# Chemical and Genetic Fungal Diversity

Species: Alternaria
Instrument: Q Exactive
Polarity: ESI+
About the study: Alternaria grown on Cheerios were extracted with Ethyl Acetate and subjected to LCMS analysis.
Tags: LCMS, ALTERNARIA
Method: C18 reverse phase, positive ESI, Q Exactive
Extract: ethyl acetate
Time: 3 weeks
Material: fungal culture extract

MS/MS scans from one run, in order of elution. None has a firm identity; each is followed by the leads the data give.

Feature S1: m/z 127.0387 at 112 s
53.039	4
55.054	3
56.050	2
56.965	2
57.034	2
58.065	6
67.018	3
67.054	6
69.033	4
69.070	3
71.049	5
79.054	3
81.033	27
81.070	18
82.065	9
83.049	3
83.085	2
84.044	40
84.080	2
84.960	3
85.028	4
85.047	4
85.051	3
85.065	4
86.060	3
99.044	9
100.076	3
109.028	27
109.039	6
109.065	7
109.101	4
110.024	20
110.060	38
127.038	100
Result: The ion is C6H7O3+.

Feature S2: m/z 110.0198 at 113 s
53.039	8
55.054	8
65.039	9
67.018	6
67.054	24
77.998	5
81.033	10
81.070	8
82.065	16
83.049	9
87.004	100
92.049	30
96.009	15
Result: Fragments with one fitting formula: 65.039 C5H5+. Formula: undetermined. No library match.

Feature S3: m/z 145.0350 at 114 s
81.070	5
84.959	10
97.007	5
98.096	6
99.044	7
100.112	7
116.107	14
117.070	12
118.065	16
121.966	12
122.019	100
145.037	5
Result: Fragments with one fitting formula: 99.044 C5H7O2+. Formula: undetermined. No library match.

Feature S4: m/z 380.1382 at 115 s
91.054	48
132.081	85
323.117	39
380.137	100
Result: Likely Benzomalvin B, CN1C(=O)c2ccccc2-n2c(nc3ccccc3c2=O)C1=Cc1ccccc1 (C24H17N3O2, [M+H]+). Class: Pyrimidodiazepines.
Fragment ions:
  m/z 91.054 C7H7+ benzyl/tropylium
  m/z 132.081 C9H10N+
  m/z 323.117 C22H15N2O+ (loss of C2H3NO)
  m/z 380.137 precursor
Chance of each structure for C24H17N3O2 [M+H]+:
  Benzomalvin B, CN1C(=O)c2ccccc2-n2c(nc3ccccc3c2=O)C1=Cc1ccccc1: 0.71
  other: 0.29

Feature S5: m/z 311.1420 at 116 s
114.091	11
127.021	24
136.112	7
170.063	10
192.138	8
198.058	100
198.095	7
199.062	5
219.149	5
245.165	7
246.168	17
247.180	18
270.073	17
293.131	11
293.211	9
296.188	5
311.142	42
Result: Ion formula probably C15H23N2O3S+.
Fragment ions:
  m/z 114.091 C6H12NO+
  m/z 127.021 C6H7OS+
  m/z 136.112 C9H14N+
  m/z 170.063 C8H12NOS+
  m/z 192.138 C12H18NO+
  m/z 198.058 C9H12NO2S+
  m/z 198.095 C10H16NOS+
  m/z 219.149 C13H19N2O+ (loss of C2H4O2S)
  m/z 245.165 C15H21N2O+ (loss of H2O2S)
  m/z 247.180 C15H23N2O+ (loss of O2S)
  m/z 293.131 C15H21N2O2S+ (loss of H2O)
  m/z 311.142 precursor

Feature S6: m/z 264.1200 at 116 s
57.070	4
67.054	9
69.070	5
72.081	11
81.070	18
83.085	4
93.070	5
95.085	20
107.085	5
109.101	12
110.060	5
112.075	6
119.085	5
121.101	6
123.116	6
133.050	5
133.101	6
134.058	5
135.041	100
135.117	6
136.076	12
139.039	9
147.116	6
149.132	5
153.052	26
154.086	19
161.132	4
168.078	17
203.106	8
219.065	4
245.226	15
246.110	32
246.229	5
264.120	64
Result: Ion C12H19NNaO4+, likely [M+Na]+ of C12H19NO4; structure open.
Fragment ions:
  m/z 57.070 C4H9+
  m/z 67.054 C5H7+
  m/z 69.070 C5H9+
  m/z 72.081 C4H10N+
  m/z 81.070 C6H9+
  m/z 83.085 C6H11+
  m/z 93.070 C7H9+
  m/z 95.085 C7H11+
  m/z 107.085 C8H11+
  m/z 109.101 C8H13+
  m/z 110.060 C6H8NO+
  m/z 112.075 C6H10NO+
  m/z 119.085 C9H11+
  m/z 121.101 C9H13+
  m/z 123.116 C9H15+
  m/z 133.050 C5H9O4+
  m/z 133.101 C10H13+
  m/z 134.058 C6H9NNaO+
  m/z 135.041 C6H8NaO2+
  m/z 135.117 C10H15+
  m/z 136.076 C8H10NO+
  m/z 139.039 C7H7O3+
  m/z 147.116 C11H15+
  m/z 149.132 C11H17+
  m/z 153.052 C6H10NaO3+
  m/z 154.086 C8H12NO2+
  m/z 246.110 C12H17NNaO3+ (loss of H2O)
  m/z 264.120 precursor

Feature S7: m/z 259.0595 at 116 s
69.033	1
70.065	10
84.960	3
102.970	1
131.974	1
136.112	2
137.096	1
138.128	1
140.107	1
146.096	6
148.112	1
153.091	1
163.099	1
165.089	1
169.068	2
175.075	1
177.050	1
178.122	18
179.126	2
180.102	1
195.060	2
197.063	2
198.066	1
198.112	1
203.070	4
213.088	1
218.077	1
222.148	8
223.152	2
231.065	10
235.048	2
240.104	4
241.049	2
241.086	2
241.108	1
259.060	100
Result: Precursor loses CO to 231.065. Fragments with one fitting formula: 70.065 C4H8N+, 69.033 C4H5O+. Formula: undetermined. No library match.

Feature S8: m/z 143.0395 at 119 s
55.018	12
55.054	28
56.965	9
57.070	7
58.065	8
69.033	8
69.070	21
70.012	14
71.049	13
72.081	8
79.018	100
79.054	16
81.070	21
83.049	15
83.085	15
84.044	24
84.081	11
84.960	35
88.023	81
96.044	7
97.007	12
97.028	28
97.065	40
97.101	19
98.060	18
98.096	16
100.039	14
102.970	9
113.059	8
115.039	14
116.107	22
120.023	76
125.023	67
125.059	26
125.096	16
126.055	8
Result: Fragments with one fitting formula: 98.060 C5H8NO+, 97.065 C6H9O+, 96.044 C5H6NO+, 84.044 C4H6NO+, 83.049 C5H7O+, 81.070 C6H9+, 79.054 C6H7+, 71.049 C4H7O+, 69.070 C5H9+, 69.033 C4H5O+. Formula: undetermined. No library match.
